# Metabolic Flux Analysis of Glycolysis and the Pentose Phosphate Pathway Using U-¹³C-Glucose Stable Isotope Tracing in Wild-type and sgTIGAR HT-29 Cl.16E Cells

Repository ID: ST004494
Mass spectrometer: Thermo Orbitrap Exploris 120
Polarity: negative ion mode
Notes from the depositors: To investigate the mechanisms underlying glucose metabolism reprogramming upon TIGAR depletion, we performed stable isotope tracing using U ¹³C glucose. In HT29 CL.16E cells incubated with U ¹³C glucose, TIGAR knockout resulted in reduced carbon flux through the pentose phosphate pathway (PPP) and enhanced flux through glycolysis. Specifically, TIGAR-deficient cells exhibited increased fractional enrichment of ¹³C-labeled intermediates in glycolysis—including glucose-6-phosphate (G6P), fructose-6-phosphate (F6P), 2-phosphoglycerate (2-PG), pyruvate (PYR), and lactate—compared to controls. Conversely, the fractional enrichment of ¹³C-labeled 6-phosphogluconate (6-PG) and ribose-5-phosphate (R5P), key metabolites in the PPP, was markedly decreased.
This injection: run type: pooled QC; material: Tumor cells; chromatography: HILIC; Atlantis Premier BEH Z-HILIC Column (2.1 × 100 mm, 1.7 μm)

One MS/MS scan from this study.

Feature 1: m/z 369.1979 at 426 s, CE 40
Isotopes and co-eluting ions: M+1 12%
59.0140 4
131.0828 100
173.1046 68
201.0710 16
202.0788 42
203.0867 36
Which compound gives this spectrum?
Low-mass fragments fit 173.1046 C6H13N4O2-, 131.0828 C5H11N2O2-.
